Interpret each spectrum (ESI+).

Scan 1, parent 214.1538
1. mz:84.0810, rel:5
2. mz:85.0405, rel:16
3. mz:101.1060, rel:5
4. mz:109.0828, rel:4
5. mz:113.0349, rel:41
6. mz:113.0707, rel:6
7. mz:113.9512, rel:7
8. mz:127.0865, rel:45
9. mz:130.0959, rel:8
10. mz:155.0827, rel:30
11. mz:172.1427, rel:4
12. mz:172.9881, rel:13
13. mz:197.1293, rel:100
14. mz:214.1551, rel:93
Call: Tentative composition C10H20N3O2+. (p = 0.74). RT 319 s.
Annotated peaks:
- 214.1551: C10H20N3O2+ (precursor)
- 197.1293: C10H17N2O2+ loss of NH3
- 127.0865: C6H11N2O+ loss of C4H9NO
- 113.0707: C5H9N2O+ loss of C5H11NO
- 113.0349: C4H5N2O2+ loss of C6H15N
- 85.0405: C3H5N2O+ loss of C7H15NO
- 84.0810: C5H10N+ loss of C5H10N2O2

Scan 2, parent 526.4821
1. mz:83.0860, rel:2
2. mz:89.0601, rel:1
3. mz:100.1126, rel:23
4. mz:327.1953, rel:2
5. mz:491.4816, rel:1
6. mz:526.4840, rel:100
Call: Composition C32H64NO4+; not identified further. A better scan would help confirm this. (p = 0.90). RT 327 s.
Annotated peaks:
- 526.4840: C32H64NO4+ (precursor)
- 100.1126: C6H14N+
- 83.0860: C6H11+

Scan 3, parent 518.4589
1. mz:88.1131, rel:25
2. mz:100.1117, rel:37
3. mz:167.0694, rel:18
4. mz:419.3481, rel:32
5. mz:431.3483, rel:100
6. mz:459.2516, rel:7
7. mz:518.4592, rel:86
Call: Fragments with one fitting formula: 100.1117 C6H14N+, 88.1131 C5H14N+. RT 325 s.

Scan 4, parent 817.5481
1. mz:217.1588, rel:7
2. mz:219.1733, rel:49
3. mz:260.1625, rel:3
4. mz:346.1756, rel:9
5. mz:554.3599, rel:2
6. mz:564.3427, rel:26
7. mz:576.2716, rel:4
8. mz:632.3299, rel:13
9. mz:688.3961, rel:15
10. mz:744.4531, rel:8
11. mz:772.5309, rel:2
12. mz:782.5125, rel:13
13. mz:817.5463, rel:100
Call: C48H73N4O7+; most likely C48H69N3O7 as [M+NH4]+. No structure assigned. Class: Benzene and substituted derivatives. (p = 0.74). RT 318 s.
Annotated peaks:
- 817.5463: C48H73N4O7+ (precursor)
- 782.5125: C48H68N3O6+ loss of H2O + NH3
- 772.5309: C47H70N3O6+ loss of CH3NO
- 688.3961: C40H54N3O7+ loss of C8H19N
- 632.3299: C36H46N3O7+ loss of C12H27N
- 576.2716: C32H38N3O7+
- 564.3427: C33H46N3O5+
- 346.1756: C18H24N3O4+
- 217.1588: C15H21O+
Structure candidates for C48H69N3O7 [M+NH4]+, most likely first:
- CC(C)(C)c1cc(Cn2c(=O)n(Cc3cc(C(C)(C)C)c(O)c(C(C)(C)C)c3)c(=O)n(C(O)c3cc(C(C)(C)C)c(O)c(C(C)(C)C)c3)c2=O)cc(C(C)(C)C)c1O (in silico) 12%
- CC(C)(C)c1cc(Cn2c(=O)n(Cc3cc(C(C)(C)C)c(O)c(C(C)(C)C)c3)c(=O)n(Cc3cc(C(C)(C)C)c(O)c(C(C)(C)CO)c3)c2=O)cc(C(C)(C)C)c1O (in silico) 4%
- other 84%

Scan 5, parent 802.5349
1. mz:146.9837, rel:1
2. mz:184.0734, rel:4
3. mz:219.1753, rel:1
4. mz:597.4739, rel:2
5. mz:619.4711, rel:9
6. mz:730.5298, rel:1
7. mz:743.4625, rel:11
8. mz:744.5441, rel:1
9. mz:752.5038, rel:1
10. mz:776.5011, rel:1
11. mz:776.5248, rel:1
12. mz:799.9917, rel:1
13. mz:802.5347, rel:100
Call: Likely the lipid PC 36:5 (C44H78NO8P, [M+Na]+). (p = 0.83). RT 329 s.
Annotated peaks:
- 802.5347: C44H78NNaO8P+ (precursor)
- 743.4625: C41H69NaO8P+ loss of C3H9N
- 219.1753: C15H23O+
- 146.9837: C4H4O4P+

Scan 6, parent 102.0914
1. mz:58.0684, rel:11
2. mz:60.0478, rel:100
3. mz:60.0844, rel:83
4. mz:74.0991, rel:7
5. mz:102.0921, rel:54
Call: Tentative composition C5H12NO+. RT 317 s.

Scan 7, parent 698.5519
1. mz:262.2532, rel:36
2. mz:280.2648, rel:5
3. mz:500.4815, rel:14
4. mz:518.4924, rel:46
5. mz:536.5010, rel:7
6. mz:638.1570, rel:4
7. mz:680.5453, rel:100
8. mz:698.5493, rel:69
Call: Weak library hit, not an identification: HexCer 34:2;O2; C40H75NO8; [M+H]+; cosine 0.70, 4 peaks. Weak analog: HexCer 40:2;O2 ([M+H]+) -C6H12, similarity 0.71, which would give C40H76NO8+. Candidate ion formulas, none certain: C40H76NO8+ (82% of fragment height). Losses from the precursor: H2O to 680.5453, C6H12O6 to 518.4924. RT 335 s.

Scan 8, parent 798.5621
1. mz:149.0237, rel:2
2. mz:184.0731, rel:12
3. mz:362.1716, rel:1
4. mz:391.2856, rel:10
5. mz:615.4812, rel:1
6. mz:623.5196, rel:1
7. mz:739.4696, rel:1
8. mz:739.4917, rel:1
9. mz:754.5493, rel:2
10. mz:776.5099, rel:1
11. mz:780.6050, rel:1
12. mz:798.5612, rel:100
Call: Likely the lipid PC 36:4;O (C44H80NO9P, [M+H]+). (p = 0.72). RT 329 s.
Annotated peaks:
- 798.5612: C44H81NO9P+ (precursor)
- 754.5493: C43H79O8P+•
- 739.4917: C41H72O9P+ loss of C3H9N
- 391.2856: C24H39O4+
- 362.1716: C16H29NO6P+
- 184.0731: C5H15NO4P+
- 149.0237: C8H5O3+

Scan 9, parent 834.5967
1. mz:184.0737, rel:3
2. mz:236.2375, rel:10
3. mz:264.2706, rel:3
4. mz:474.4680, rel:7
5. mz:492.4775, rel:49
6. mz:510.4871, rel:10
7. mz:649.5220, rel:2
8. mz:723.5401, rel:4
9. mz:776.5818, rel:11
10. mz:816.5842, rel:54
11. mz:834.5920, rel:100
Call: Tentatively the lipid Hex2Cer 32:1;O2 (C44H83NO13, [M+H]+). (p = 0.57). RT 311 s.
Annotated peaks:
- 834.5920: C44H84NO13+ (precursor)
- 816.5842: C44H82NO12+ loss of H2O
- 723.5401: C42H75O9+ loss of C2H9NO4
- 649.5220: C36H73O9+ loss of C8H11NO4
- 510.4871: C32H64NO3+
- 492.4775: C32H62NO2+
- 474.4680: C32H60NO+
- 236.2375: C16H30N+

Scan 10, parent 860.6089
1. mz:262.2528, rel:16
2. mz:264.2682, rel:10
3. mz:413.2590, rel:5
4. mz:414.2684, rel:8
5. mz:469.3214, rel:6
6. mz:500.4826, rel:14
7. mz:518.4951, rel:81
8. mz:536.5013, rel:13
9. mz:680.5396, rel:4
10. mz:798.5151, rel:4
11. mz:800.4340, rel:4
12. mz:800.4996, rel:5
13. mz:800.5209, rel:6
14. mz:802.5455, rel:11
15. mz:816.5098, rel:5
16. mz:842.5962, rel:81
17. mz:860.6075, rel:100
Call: Tentatively the lipid Hex2Cer 34:2;O2 (C46H85NO13, [M+H]+). (p = 0.80). RT 321 s.
Annotated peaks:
- 860.6075: C46H86NO13+ (precursor)
- 842.5962: C46H84NO12+ loss of H2O
- 802.5455: C43H78O13+•
- 536.5013: C34H66NO3+
- 518.4951: C34H64NO2+
- 500.4826: C34H62NO+
- 414.2684: C18H40NO9+
- 264.2682: C18H34N+
- 262.2528: C18H32N+

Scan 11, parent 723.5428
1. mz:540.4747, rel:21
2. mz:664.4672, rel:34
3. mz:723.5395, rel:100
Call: Tentatively the lipid SM 34:2;O2 (C39H77N2O6P, [M+Na]+). (p = 0.55). RT 312 s.
Annotated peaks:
- 723.5395: C39H77N2NaO6P+ (precursor)
- 664.4672: C36H68NNaO6P+ loss of C3H9N

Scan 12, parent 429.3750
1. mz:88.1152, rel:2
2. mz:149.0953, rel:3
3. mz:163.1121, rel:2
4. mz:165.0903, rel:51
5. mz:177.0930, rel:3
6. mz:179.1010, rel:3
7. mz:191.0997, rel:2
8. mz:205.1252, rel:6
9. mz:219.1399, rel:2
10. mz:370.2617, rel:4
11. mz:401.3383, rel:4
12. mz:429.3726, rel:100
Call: Tentative composition C29H49O2+. A better scan would help confirm this. (p = 0.74). RT 319 s.
Annotated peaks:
- 429.3726: C29H49O2+ (precursor)
- 165.0903: C10H13O2+
- 163.1121: C11H15O+
- 149.0953: C10H13O+
Structure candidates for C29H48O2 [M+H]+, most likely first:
- Cc1c(C)c2c(c(C)c1O)C=CC(C)(CCCC(C)CCCC(C)CCCC(C)C)O2 16%
- C=C(C)C(CCC(C)CCCC(C)C)CCC1(C)CCc2c(C)c(O)c(C)c(C)c2O1 4%
- other 80%

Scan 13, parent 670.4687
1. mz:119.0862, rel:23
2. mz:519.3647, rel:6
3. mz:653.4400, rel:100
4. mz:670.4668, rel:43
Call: C40H64NO7+; most likely C40H60O7 as [M+NH4]+. No structure assigned. (p = 0.79). RT 320 s.
Annotated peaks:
- 670.4668: C40H64NO7+ (precursor)
- 653.4400: C40H61O7+ loss of NH3
- 119.0862: C9H11+
Structure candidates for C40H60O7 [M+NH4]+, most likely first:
- CCCCCCCCCCCCCCCCCC(=O)OCC(O)C1OC(c2ccc(C)cc2)OC2COC(c3ccc(C)cc3)OC21 30%
- CCCCCCCCCCCCCCCCCC(=O)OCC(O)C1OC(c2ccc(C)c(C)c2)OC2COC(c3ccccc3)OC21 (in silico) 3%
- CCCCCCCCCCCCCCCC(=O)OCC(O)C1OC(c2ccc(CC)cc2)OC2COC(c3ccc(CC)cc3)OC21 (in silico) 3%
- other 64%

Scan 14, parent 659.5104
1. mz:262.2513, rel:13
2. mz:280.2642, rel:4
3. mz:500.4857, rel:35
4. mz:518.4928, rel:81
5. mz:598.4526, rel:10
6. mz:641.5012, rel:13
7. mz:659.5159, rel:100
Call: Tentatively the lipid PE-Cer 34:2;O2 (C36H71N2O6P, [M+H]+). (p = 0.52). RT 322 s.
Annotated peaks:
- 659.5159: C36H72N2O6P+ (precursor)
- 641.5012: C36H70N2O5P+ loss of H2O
- 518.4928: C34H64NO2+ loss of C2H8NO4P
- 500.4857: C34H62NO+ loss of C2H10NO5P
- 280.2642: C18H34NO+

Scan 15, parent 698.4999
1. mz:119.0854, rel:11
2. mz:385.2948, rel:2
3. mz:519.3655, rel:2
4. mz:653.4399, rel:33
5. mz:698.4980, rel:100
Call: Candidate ion formulas, none certain: C42H68NO7+ (95% of fragment height). Fragments with one fitting formula: 119.0854 C9H11+. RT 322 s.

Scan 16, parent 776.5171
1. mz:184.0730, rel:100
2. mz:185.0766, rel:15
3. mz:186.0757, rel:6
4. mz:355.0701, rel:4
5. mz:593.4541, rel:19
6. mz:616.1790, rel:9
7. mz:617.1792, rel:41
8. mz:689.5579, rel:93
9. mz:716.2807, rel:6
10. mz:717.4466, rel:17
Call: Tentative composition C42H76NNaO8P+. A better scan would help confirm this. RT 324 s.

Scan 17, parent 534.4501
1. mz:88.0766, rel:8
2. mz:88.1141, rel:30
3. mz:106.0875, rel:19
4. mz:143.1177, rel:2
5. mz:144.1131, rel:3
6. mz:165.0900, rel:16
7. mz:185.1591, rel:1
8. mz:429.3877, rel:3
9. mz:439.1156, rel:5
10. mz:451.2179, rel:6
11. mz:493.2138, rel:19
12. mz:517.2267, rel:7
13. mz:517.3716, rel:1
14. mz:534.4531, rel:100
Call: Tentative composition C33H60NO4+. A better scan would help confirm this. RT 320 s.

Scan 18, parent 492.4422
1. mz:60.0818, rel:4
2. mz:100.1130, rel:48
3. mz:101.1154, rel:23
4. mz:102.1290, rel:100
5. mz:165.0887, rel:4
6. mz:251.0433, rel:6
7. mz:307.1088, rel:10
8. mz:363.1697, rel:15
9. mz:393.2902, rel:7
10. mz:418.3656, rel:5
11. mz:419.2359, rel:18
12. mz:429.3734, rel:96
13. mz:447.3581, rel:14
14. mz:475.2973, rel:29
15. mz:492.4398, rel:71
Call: Tentative composition C31H58NO3+. RT 327 s.

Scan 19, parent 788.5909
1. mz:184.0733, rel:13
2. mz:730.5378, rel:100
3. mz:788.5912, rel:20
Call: Tentative composition C42H83N3O8P+. (p = 0.58). RT 331 s.
Annotated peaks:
- 788.5912: C42H83N3O8P+ (precursor)
- 730.5378: C40H77NO8P+ loss of C2H6N2
- 184.0733: C5H15NO4P+
Structure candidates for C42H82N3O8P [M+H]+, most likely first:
- CCCCCCCCCCCCCCCC(=O)OCC(COP(=O)([O-])OCC[N+](C)(C)C)OC(=O)CCCCCCCCCCCCC1(CCCC)N=N1 14%
- CCCCCCCCCCCCCCCCCC(=O)OCC(COP(=O)([O-])OCC[N+](C)(C)C)OC(=O)CCCCCCCCCCC1(CCCC)N=N1 5%
- CCCCCCCCCCCCCCCCCC(=O)OCC(COP(=O)([O-])OCC[N+](C)(C)C)OC(=O)CCCCC1(CCCCCCCCCC)N=N1 3%
- other 78%

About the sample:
Source: Homo sapiens
Sample metadata: clinical group: healthy control; treatment: peak exercise; method: reversed-phase LC-MS, positive mode, QTOF; material: plasma
Project: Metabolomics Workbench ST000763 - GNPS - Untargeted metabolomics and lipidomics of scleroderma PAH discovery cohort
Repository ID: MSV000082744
